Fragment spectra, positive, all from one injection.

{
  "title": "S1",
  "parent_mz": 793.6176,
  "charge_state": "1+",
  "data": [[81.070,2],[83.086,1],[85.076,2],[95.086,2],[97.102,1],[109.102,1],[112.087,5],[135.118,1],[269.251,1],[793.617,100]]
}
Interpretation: By mass alone: 95.086 C7H11+, 85.076 C4H9N2+, 83.086 C6H11+, 81.070 C6H9+. No confident formula. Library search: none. Retention time: 543 s.

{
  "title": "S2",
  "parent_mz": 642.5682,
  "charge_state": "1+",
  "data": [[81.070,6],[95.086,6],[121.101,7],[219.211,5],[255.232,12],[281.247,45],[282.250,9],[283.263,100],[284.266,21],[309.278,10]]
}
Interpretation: Ranked ion formulas (unconfirmed): C38H76NO6+, score 0.53. Top candidate: [M+NH4]+ of C38H72O6. If C38H76NO6+: assigned ions: 309.278 C20H37O2+, 283.263 C18H35O2+, 281.247 C18H33O2+, 255.232 C16H31O2+, 219.211 C16H27+, 95.086 C7H11+, 81.070 C6H9+. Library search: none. Retention time: 544 s.

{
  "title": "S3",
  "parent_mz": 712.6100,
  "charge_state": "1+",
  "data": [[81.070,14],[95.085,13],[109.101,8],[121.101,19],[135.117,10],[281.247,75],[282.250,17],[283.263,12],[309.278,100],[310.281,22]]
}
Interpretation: Ranked ion formulas (unconfirmed): C42H82NO7+, score 0.70. Top candidate: [M+H]+ of C42H81NO7. If C42H82NO7+: fragment formulas: 309.278 C20H37O2+, 283.263 C18H35O2+, 281.247 C18H33O2+, 109.101 C8H13+, 95.085 C7H11+, 81.070 C6H9+. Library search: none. Retention time: 546 s.

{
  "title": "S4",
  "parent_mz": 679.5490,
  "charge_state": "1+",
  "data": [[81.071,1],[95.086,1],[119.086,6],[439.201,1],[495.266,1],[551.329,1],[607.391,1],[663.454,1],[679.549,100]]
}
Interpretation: By mass alone: 119.086 C9H11+, 95.086 C7H11+, 81.071 C6H9+. Ranked ion formulas (unconfirmed): C41H75O7+, score 0.35. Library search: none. Retention time: 546 s.

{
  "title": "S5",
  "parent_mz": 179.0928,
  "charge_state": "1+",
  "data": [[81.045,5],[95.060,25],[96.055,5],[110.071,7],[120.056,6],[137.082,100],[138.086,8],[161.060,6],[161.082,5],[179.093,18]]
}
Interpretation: C8H11N4O+; most likely C8H10N4O as [M+H]+. No structure assigned. (p = 0.83). Retention time: 547 s.
Peak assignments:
- m/z 81.045 C4H5N2+ (loss of C4H6N2O)
- m/z 95.060 C5H7N2+ (loss of C3H4N2O)
- m/z 96.055 C4H6N3+ (loss of C4H5NO)
- m/z 110.071 C5H8N3+ (loss of C3H3NO)
- m/z 120.056 C6H6N3+ (loss of C2H5NO)
- m/z 137.082 C6H9N4+ (loss of C2H2O)
- m/z 161.082 C8H9N4+ (loss of H2O)
- m/z 179.093 precursor

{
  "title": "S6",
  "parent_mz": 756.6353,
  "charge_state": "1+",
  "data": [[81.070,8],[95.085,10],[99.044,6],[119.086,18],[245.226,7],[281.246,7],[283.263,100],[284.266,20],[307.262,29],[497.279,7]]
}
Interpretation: Ranked ion formulas (unconfirmed): C44H86NO8+, score 0.66. Top candidate: [M+H]+ of C44H85NO8. If C44H86NO8+: peaks explained: 307.262 C20H35O2+, 283.263 C18H35O2+, 281.246 C18H33O2+, 245.226 C18H29+, 119.086 C9H11+, 99.044 C5H7O2+, 95.085 C7H11+, 81.070 C6H9+. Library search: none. Retention time: 548 s.

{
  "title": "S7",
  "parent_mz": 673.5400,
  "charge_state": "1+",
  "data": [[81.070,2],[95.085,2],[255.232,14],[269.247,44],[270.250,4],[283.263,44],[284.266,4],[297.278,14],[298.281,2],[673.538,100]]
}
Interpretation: Ranked ion formulas (unconfirmed): C42H73O6+, score 0.75. Top candidate: [M+H]+ of C42H72O6. If C42H73O6+: main product ions: 297.278 C19H37O2+, 283.263 C18H35O2+, 269.247 C17H33O2+, 255.232 C16H31O2+, 95.085 C7H11+. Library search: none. Retention time: 548 s.

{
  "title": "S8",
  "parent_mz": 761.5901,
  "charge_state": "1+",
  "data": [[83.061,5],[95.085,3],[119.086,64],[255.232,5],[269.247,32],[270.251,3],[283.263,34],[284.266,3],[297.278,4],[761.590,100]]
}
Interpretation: By mass alone: 119.086 C9H11+, 83.061 C4H7N2+. No confident formula. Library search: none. Retention time: 548 s.

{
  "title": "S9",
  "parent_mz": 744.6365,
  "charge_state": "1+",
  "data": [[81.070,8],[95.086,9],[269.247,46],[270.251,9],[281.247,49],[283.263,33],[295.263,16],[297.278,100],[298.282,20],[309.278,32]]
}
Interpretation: By mass alone: 95.086 C7H11+, 81.070 C6H9+. Ranked ion formulas (unconfirmed): C43H86NO8+, score 0.48. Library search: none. Retention time: 549 s.

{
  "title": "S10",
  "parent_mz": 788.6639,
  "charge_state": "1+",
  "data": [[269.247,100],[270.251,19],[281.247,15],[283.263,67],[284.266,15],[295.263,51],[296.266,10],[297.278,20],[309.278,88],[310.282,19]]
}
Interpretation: No confident formula. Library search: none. Retention time: 550 s.

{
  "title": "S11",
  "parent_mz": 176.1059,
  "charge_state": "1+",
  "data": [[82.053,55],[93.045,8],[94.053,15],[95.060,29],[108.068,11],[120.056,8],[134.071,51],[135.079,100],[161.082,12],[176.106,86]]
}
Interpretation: No confident formula. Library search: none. Retention time: 552 s.

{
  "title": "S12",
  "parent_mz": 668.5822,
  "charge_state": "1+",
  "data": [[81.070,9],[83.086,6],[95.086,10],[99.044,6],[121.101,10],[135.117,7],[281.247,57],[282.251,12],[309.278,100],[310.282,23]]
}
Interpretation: Ranked ion formulas (unconfirmed): C40H78NO6+, score 0.71. Top candidate: [M+NH4]+ of C40H74O6. If C40H78NO6+: fragments: 309.278 C20H37O2+, 281.247 C18H33O2+, 99.044 C5H7O2+, 95.086 C7H11+, 83.086 C6H11+, 81.070 C6H9+. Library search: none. Retention time: 552 s.

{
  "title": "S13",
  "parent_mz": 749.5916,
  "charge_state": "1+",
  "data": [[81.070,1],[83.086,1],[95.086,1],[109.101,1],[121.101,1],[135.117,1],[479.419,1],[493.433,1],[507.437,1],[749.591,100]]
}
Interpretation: Ion formula probably C45H81O8+. Retention time: 553 s.
Peak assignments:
- m/z 81.070 C6H9+
- m/z 83.086 C6H11+
- m/z 95.086 C7H11+
- m/z 109.101 C8H13+
- m/z 749.591 precursor

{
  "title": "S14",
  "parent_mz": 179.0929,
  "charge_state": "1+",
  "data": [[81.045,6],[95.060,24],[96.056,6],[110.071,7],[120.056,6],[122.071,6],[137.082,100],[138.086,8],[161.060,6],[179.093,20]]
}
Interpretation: C8H11N4O+; most likely C8H10N4O as [M+H]+. No structure assigned. (p = 0.83). Retention time: 553 s.
Peak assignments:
- m/z 81.045 C4H5N2+ (loss of C4H6N2O)
- m/z 95.060 C5H7N2+ (loss of C3H4N2O)
- m/z 96.056 C4H6N3+ (loss of C4H5NO)
- m/z 110.071 C5H8N3+ (loss of C3H3NO)
- m/z 120.056 C6H6N3+ (loss of C2H5NO)
- m/z 122.071 C6H8N3+ (loss of C2H3NO)
- m/z 137.082 C6H9N4+ (loss of C2H2O)
- m/z 179.093 precursor

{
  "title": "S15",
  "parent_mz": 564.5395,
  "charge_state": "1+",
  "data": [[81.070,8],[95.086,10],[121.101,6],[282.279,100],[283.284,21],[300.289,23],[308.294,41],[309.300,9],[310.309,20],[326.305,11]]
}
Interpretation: Ion formula probably C36H70NO3+. (p = 0.59). Retention time: 553 s.
Peak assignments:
- m/z 81.070 C6H9+
- m/z 95.086 C7H11+
- m/z 282.279 C18H36NO+
- m/z 300.289 C18H38NO2+
- m/z 308.294 C20H38NO+
- m/z 310.309 C20H40NO+
- m/z 326.305 C20H40NO2+
Chance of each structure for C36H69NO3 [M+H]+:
- N-hexadecanoyl-N-(2-hydroxyethyl)octadec-9-enamide, CCCCCCCCC=CCCCCCCCC(=O)N(CCO)C(=O)CCCCCCCCCCCCCCC, p=14%
- CCCCCCCCC=CCCCCCCCC(=O)OCCNC(=O)CCCCCCCCCCCCCCC (in silico), p=3%
- other, p=83%

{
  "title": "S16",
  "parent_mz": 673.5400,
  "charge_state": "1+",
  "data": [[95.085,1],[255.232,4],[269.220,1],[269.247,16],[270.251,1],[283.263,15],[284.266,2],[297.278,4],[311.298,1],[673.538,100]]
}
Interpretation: Ranked ion formulas (unconfirmed): C42H73O6+, score 0.81. Top candidate: [M+H]+ of C42H72O6. If C42H73O6+: fragment formulas: 297.278 C19H37O2+, 283.263 C18H35O2+, 269.247 C17H33O2+, 255.232 C16H31O2+, 95.085 C7H11+. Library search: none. Retention time: 554 s.

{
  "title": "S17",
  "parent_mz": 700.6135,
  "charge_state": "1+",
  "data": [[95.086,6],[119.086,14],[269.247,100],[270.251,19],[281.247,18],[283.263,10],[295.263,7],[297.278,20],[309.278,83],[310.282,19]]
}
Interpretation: By mass alone: 119.086 C9H11+, 95.086 C7H11+. No confident formula. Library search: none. Retention time: 554 s.

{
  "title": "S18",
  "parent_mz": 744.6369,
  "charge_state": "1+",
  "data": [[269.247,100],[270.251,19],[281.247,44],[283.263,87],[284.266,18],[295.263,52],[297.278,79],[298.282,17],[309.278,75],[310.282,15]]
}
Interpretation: Ranked ion formulas (unconfirmed): C43H86NO8+, score 0.31. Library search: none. Retention time: 554 s.

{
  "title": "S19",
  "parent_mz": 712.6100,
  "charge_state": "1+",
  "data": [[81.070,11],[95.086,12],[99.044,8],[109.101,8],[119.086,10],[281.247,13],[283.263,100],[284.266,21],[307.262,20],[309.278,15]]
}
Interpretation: Ranked ion formulas (unconfirmed): C42H82NO7+, score 0.60. Top candidate: [M+H]+ of C42H81NO7. If C42H82NO7+: assigned ions: 309.278 C20H37O2+, 307.262 C20H35O2+, 283.263 C18H35O2+, 281.247 C18H33O2+, 119.086 C9H11+, 109.101 C8H13+, 99.044 C5H7O2+, 95.086 C7H11+, 81.070 C6H9+. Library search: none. Retention time: 555 s.

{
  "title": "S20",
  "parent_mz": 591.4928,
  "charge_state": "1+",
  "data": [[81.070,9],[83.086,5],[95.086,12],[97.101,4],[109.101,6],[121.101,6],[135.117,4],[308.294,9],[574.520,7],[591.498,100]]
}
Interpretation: Ion formula probably C35H68NaO5+. Retention time: 556 s.
Peak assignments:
- m/z 81.070 C6H9+
- m/z 83.086 C6H11+
- m/z 95.086 C7H11+
- m/z 97.101 C7H13+
- m/z 109.101 C8H13+
- m/z 591.498 precursor

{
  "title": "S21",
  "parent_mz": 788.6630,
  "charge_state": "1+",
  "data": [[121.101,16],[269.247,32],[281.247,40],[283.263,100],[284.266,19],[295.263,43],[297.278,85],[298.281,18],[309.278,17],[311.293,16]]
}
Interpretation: No confident formula. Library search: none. Retention time: 556 s.

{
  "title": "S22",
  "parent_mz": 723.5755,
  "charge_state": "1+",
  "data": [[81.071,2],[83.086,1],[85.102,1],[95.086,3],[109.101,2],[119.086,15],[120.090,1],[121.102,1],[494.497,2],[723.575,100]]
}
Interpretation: By mass alone: 119.086 C9H11+, 109.101 C8H13+, 95.086 C7H11+, 85.102 C6H13+, 83.086 C6H11+, 81.071 C6H9+. No confident formula. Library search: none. Retention time: 557 s.

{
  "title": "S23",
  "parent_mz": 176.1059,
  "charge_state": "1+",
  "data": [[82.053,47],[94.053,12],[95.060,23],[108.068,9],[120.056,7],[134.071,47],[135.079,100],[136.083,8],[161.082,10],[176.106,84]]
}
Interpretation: No confident formula. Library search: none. Retention time: 558 s.

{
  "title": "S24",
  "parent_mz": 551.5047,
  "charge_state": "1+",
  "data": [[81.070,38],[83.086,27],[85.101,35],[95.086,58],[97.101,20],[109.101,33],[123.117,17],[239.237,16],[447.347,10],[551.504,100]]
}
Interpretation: Ion formula probably C35H67O4+. Class: Glycerolipids. (p = 0.70). Retention time: 558 s.
Peak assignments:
- m/z 81.070 C6H9+
- m/z 83.086 C6H11+
- m/z 85.101 C6H13+
- m/z 95.086 C7H11+
- m/z 97.101 C7H13+
- m/z 109.101 C8H13+
- m/z 239.237 C16H31O+
- m/z 551.504 precursor

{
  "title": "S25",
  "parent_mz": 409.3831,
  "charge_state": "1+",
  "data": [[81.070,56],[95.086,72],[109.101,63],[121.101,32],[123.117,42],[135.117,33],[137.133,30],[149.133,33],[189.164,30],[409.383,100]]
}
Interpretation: The ion is C30H49+. This scan alone may not settle the call. (p = 0.98). Retention time: 558 s.
Peak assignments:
- m/z 81.070 C6H9+
- m/z 95.086 C7H11+
- m/z 109.101 C8H13+
- m/z 137.133 C10H17+
- m/z 149.133 C11H17+
- m/z 189.164 C14H21+
- m/z 409.383 precursor

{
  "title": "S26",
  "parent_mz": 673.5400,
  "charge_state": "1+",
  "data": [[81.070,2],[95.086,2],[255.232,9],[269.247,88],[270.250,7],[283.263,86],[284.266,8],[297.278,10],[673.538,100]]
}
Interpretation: Ranked ion formulas (unconfirmed): C42H73O6+, score 0.77. Top candidate: [M+H]+ of C42H72O6. If C42H73O6+: main product ions: 297.278 C19H37O2+, 283.263 C18H35O2+, 269.247 C17H33O2+, 255.232 C16H31O2+. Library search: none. Retention time: 560 s.

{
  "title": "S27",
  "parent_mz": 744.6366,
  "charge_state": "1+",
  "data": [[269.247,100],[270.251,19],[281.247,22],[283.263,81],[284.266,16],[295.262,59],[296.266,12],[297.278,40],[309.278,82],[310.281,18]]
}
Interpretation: Ranked ion formulas (unconfirmed): C43H86NO8+, score 0.49. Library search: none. Retention time: 561 s.

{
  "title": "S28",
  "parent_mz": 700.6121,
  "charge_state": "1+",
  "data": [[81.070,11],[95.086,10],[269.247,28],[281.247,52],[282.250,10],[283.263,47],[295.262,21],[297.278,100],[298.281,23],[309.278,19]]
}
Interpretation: By mass alone: 95.086 C7H11+, 81.070 C6H9+. Ranked ion formulas (unconfirmed): C41H82NO7+, score 0.24. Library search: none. Retention time: 561 s.

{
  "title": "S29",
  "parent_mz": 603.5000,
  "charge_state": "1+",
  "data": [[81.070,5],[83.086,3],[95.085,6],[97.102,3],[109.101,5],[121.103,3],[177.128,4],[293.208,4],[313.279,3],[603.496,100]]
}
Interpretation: Ion formula probably C36H68NaO5+. Retention time: 561 s.
Peak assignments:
- m/z 81.070 C6H9+
- m/z 83.086 C6H11+
- m/z 95.085 C7H11+
- m/z 97.102 C7H13+
- m/z 109.101 C8H13+
- m/z 177.128 C12H17O+
- m/z 293.208 C16H30NaO3+
- m/z 603.496 precursor

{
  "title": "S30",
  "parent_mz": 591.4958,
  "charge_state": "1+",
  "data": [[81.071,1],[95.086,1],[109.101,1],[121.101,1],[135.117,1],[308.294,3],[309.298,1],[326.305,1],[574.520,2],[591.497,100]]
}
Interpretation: The ion is C35H68NaO5+. This ion alone may not settle the call. Retention time: 561 s.

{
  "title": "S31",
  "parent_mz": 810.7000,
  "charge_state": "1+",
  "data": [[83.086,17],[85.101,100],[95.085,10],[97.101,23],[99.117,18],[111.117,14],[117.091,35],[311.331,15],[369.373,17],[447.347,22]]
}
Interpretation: C45H96NO10+; most likely C45H92O10 as [M+NH4]+. No structure assigned. (p = 0.84). Retention time: 563 s.
Peak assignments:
- m/z 83.086 C6H11+
- m/z 85.101 C6H13+
- m/z 95.085 C7H11+
- m/z 97.101 C7H13+
- m/z 99.117 C7H15+
- m/z 111.117 C8H15+
- m/z 117.091 C6H13O2+
- m/z 311.331 C21H43O+
- m/z 369.373 C24H49O2+
Chance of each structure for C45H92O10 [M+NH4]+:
- CCCCCCCCCCCCCCCCCCOCC(C)OCC(C)OCC(C)OCC(C)OCC(C)OCC(C)OCC(C)OCC(C)OCC(C)O (in silico), p=15%
- CCCCCCCCCCCCCCCCCCOC(C)COC(C)COC(C)COC(C)COC(C)COC(C)COC(C)COC(C)COC(C)CO, p=8%
- other, p=77%

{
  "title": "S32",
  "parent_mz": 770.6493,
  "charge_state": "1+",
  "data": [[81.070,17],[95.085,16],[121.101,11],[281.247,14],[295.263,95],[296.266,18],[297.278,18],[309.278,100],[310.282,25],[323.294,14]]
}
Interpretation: By mass alone: 95.085 C7H11+, 81.070 C6H9+. No confident formula. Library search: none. Retention time: 563 s.

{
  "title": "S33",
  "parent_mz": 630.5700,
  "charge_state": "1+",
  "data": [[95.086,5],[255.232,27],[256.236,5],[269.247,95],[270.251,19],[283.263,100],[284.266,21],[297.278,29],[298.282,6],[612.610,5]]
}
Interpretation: By mass alone: 95.086 C7H11+. Ranked ion formulas (unconfirmed): C37H76NO6+, score 0.22. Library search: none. Retention time: 563 s.

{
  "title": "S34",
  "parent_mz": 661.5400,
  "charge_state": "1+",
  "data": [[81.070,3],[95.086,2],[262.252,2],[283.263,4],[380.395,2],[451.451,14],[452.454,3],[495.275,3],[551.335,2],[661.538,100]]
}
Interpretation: Ion formula probably C41H73O6+. (p = 0.56). Retention time: 564 s.
Peak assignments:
- m/z 81.070 C6H9+
- m/z 95.086 C7H11+
- m/z 283.263 C18H35O2+
- m/z 451.451 C30H59O2+
- m/z 661.538 precursor

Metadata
The study covers: Homo sapiens, Propionibacterium acnes
Mass spectrometer: Q Exactive
Preparation in this study: Hair follicle extracts analysed by LC-MS/MS on a Q Exactive (untargeted); targeted detection on a triple quadrupole.
Dataset: hair follicles propimycin detection
